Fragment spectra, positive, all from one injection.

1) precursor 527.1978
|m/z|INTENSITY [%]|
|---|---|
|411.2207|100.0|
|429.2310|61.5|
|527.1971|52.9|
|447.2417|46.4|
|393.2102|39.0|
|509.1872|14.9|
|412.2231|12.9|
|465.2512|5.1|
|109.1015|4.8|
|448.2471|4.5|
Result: Precursor loses H2O to 509.1872, SO3 to 447.2417. Observed at 4.4 min.

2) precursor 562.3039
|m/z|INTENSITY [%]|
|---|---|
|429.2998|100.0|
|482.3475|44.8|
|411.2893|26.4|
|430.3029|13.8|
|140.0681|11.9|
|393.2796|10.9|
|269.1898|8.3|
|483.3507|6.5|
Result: Ion formula C27H48NO9S+; adduct and structure open. This scan alone may not settle the call. Observed at 4.4 min.

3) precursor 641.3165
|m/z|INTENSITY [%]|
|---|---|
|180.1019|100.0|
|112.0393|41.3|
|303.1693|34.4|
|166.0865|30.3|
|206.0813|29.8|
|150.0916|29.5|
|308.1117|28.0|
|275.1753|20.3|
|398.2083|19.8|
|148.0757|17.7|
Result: Ion formula probably C33H45N4O9+. This ion alone may not settle the call. Confidence 0.51. Observed at 4.3 min.
Peak formulas, by exact mass: 112.0393: C5H6NO2+ | 148.0757: C9H10NO+ | 150.0916: C9H12NO+ | 166.0865: C9H12NO2+ | 180.1019: C10H14NO2+ | 206.0813: C11H12NO3+ | 275.1753: C16H23N2O2+ | 303.1693: C17H23N2O3+ | 398.2083: C22H28N3O4+

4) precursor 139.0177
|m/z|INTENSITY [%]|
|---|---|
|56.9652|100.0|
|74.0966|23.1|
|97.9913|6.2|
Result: Likely inorganic or metal-containing ion. Confidence 0.80. Observed at 4.4 min.

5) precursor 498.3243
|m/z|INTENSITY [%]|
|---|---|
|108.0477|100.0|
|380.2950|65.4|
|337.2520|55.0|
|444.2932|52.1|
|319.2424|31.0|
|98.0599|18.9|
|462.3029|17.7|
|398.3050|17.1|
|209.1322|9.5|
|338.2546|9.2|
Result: Tentatively CC(CCC(=O)NCCS(C)=O)C1CCC2C3C(O)CC4CC(O)CCC4(C)C3CC(O)C12C (C27H47NO5S, [M+H]+). Class: Steroids and steroid derivatives. Confidence 0.57. Observed at 4.4 min.
Chance of each structure for C27H47NO5S [M+H]+: CC(CCC(=O)NCCS(C)=O)C1CCC2C3C(O)CC4CC(O)CCC4(C)C3CC(O)C12C: 0.57 | other: 0.43
Peak formulas, by exact mass: 98.0599: C5H8NO+ | 108.0477: C3H10NOS+ | 209.1322: C16H17+ | 319.2424: C24H31+ | 337.2520: C24H33O+ | 380.2950: C26H38NO+ | 398.3050: C26H40NO2+ | 444.2932: C27H42NO2S+ | 462.3029: C27H44NO3S+

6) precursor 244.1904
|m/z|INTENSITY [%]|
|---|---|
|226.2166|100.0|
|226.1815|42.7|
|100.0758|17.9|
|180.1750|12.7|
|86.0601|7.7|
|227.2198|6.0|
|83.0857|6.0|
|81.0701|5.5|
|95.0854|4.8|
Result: C13H26NO3+; most likely C13H25NO3 as [M+H]+. No structure assigned. Observed at 4.4 min.

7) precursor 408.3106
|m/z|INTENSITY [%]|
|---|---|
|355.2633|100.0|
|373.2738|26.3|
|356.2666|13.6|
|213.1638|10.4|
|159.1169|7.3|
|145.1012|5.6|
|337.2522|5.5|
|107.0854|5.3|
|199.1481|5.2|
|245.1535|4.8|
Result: [M+NH4]+ of C24H38O4; a weak lead is 7alpha-hydroxy-3-oxo-5beta-cholan-24-oate, CC(CCC(=O)O)C1CCC2C3C(O)CC4CC(=O)CCC4(C)C3CCC12C or something close to it. Class: Steroids and steroid derivatives. Confidence 0.69. Observed at 4.3 min.
Chance of each structure for C24H38O4 [M+NH4]+: Apocholic acid, CC(CCC(=O)O)C1CCC2=C3CCC4CC(O)CCC4(C)C3CC(O)C21C: 0.30 | 7alpha-hydroxy-3-oxo-5beta-cholan-24-oate, CC(CCC(=O)O)C1CCC2C3C(O)CC4CC(=O)CCC4(C)C3CCC12C: 0.12 | other: 0.58
Peak formulas, by exact mass: 107.0854: C8H11+ | 145.1012: C11H13+ | 159.1169: C12H15+ | 199.1481: C15H19+ | 213.1638: C16H21+ | 337.2522: C24H33O+ | 355.2633: C24H35O2+ | 373.2738: C24H37O3+

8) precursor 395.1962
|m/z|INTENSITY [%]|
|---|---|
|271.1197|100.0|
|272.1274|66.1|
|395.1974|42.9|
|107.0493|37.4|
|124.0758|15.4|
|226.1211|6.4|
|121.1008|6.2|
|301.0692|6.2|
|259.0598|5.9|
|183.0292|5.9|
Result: Ion formula probably C23H27N2O4+. Confidence 0.59. Observed at 4.3 min.
Peak formulas, by exact mass: 107.0493: C7H7O+ | 121.1008: C9H13+ | 124.0758: C7H10NO+ | 271.1197: C16H17NO3+• | 272.1274: C16H18NO3+ | 395.1974: C23H27N2O4+ (precursor)

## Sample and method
Source: Mus musculus
Instrument: Q Exactive
Study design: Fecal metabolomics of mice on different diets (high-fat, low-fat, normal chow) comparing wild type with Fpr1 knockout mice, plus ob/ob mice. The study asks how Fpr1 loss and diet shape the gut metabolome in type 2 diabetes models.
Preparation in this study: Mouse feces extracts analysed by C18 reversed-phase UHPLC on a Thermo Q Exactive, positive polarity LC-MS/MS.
Sample: medium: high-fat diet; material: feces; genotype: Fpr1 knockout
Study: SEED - Fpr1
MassIVE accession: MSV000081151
